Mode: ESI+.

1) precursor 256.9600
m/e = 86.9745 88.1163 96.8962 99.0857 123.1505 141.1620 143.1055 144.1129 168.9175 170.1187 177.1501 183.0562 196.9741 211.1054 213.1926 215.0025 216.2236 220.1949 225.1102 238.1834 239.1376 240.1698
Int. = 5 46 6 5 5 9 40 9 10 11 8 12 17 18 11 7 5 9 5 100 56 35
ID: Likely inorganic or metal-containing ion. A better scan would help confirm this. Eluted at 625 s.

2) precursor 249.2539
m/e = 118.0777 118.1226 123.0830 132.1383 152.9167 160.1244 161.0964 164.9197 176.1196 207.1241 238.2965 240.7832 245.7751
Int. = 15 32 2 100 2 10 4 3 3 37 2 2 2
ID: Small ions: 132.1383 C7H18NO+, 118.1226 C6H16NO+. Eluted at 653 s.

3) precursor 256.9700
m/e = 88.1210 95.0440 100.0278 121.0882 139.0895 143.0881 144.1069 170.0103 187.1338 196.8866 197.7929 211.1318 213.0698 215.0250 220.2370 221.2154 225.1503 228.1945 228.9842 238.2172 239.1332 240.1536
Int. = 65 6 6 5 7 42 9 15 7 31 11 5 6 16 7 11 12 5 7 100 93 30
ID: Likely inorganic or metal-containing ion. A better scan would help confirm this. Eluted at 668 s.

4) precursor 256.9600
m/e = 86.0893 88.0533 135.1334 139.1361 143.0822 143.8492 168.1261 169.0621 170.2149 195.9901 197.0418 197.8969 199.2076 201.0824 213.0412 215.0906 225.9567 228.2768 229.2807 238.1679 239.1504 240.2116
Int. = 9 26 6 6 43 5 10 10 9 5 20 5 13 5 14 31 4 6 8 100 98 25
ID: Likely inorganic or metal-containing ion. A better scan would help confirm this. Eluted at 813 s.

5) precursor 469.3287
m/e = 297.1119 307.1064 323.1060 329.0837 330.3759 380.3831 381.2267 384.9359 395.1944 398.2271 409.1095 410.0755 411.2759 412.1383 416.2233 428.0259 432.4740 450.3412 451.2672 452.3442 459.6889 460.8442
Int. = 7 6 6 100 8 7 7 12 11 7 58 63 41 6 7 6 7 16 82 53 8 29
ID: Best ion formula, uncertain: C28H46NaO4+. This ion alone may not settle the call. Eluted at 971 s.

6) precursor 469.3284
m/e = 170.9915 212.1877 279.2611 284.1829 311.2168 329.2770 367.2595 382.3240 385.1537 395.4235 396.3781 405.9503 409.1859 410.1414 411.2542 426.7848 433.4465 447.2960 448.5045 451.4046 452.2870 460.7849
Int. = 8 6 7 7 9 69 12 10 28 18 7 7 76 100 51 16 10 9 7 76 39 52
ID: Best ion formula, uncertain: C28H46NaO4+. This ion alone may not settle the call. Eluted at 1093 s.

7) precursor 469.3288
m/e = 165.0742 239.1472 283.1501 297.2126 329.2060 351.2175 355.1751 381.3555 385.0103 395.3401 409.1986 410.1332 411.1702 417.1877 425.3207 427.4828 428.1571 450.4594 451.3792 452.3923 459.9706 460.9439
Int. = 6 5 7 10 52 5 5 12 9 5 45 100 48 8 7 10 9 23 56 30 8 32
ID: Best ion formula, uncertain: C28H46NaO4+. This ion alone may not settle the call. Eluted at 1190 s.

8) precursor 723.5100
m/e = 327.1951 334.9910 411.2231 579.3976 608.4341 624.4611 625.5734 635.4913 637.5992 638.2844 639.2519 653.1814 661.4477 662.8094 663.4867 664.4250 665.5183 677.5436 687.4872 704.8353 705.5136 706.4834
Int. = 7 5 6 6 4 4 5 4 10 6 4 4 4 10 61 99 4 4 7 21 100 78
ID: Mass differences fit NH3 to 706.4834, C2H4O2 to 663.4867. Eluted at 1259 s.

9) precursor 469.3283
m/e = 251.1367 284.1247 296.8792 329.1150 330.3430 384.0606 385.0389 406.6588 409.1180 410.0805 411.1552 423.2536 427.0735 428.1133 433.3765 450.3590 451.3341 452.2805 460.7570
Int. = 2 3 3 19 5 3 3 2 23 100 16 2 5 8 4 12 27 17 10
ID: Best ion formula, uncertain: C28H46NaO4+. This ion alone may not settle the call. Some main peaks are unassigned, so the spectrum may be mixed. Eluted at 1346 s.

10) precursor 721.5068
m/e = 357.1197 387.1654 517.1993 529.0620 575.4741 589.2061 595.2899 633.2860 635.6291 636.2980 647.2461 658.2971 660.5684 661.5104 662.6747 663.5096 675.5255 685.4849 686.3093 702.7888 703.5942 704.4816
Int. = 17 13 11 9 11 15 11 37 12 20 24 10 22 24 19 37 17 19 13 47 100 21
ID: Mass differences fit NH3 to 704.4816, 2 H2O to 685.4849. Eluted at 1895 s.

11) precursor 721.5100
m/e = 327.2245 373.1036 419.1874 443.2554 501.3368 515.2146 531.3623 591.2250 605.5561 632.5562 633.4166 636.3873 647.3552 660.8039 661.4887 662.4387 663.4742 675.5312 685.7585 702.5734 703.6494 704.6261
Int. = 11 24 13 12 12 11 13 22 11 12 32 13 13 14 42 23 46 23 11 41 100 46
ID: Mass differences fit C3H9N to 662.4387, C2H4O2 to 661.4887. Eluted at 2033 s.

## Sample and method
MS platform: LTQ Velos ETD
Method: LC-MS/MS lipidomics, positive mode
Run type: blank
Data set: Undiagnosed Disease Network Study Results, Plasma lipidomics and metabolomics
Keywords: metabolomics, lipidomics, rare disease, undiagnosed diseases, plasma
